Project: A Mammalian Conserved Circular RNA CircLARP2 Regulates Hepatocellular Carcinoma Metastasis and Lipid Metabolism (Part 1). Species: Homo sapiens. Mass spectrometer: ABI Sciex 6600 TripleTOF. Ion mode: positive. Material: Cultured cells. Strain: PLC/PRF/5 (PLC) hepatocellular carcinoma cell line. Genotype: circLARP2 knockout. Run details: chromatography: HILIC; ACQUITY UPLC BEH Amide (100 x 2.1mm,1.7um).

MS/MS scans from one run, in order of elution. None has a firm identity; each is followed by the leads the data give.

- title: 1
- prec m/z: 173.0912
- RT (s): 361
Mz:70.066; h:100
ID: Ion C7H13N2O3+, likely [M+H]+ of C7H12N2O3; structure open. Class: Carboxylic acids and derivatives. This scan alone may not settle the call. Confidence 0.74.
Annotated peaks: 70.066 C4H8N+
Possible structures for C7H12N2O3 [M+H]+ (probability): H-pro-gly-oh, O=C(O)CNC(=O)C1CCCN1: 0.11 | something else: 0.89

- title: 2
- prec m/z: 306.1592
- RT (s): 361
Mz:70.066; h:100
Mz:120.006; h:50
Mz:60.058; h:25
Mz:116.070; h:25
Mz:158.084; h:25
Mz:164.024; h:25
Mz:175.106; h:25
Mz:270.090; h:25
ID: Small ions: 116.070 C5H10NO2+, 70.066 C4H8N+. No formula scored well. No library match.

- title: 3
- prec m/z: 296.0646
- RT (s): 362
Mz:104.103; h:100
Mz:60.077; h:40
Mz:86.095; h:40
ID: The ion is C8H20KNO6P+. Another ion of the same compound would help confirm this. Some main peaks are unassigned, so the spectrum may be mixed.

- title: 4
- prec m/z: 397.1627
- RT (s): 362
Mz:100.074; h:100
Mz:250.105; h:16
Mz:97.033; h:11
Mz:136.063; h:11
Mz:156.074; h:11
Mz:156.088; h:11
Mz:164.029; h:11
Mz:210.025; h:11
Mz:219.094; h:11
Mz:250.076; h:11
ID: Likely CC(=O)NCCC[S+](C)CC1OC(n2cnc3c(N)ncnc32)C(O)C1O (C16H25N6O4S, [M]+). This scan alone may not settle the call. Confidence 0.72.
Annotated peaks: 136.063 C5H6N5+ protonated adenine | 156.088 C5H10N5O+ | 210.025 C6H4N5O4+ | 219.094 C12H15N2S+ | 250.076 C10H12N5OS+
Possible structures for C16H25N6O4S [M]+ (probability): CC(=O)NCCC[S+](C)CC1OC(n2cnc3c(N)ncnc32)C(O)C1O: 0.72 | something else: 0.28

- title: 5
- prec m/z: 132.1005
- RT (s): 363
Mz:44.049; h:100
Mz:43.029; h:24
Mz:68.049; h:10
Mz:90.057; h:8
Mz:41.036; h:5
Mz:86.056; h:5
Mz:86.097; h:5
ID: Small ions: 44.049 C2H6N+. Ranked ion formulas (unconfirmed): C6H14NO2+ (55% of fragment height). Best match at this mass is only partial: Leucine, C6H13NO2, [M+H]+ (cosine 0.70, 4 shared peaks). The spectrum may be mixed.

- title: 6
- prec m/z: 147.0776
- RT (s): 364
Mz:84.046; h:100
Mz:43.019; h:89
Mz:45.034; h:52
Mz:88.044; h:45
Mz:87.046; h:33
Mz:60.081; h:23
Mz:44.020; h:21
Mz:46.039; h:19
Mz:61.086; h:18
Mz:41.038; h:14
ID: Small ions: 84.046 C4H6NO+, 60.081 C3H10N+, 45.034 C2H5O+, 41.038 C3H5+. No formula scored well. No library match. The spectrum may be mixed.

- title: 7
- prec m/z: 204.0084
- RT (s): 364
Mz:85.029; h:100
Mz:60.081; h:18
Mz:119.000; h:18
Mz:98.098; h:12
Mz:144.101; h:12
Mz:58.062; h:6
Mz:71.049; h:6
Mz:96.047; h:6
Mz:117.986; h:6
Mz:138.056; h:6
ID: [M+K]+ of C5H11NO3S; best candidate, uncertain: Methionine sulfoxide, C[S+]([O-])CCC(N)C(=O)O. Class: Carboxylic acids and derivatives. Another ion of the same compound would help confirm this. Confidence 0.65. The spectrum may be mixed.
Annotated peaks: 60.081 C3H10N+ | 71.049 C4H7O+ | 85.029 C4H5O2+

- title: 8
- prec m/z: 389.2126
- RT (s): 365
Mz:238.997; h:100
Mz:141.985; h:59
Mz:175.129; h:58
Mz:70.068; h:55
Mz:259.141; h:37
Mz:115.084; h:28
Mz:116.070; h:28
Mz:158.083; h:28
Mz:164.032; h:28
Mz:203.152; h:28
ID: Small ions: 116.070 C5H10NO2+. No formula scored well. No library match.
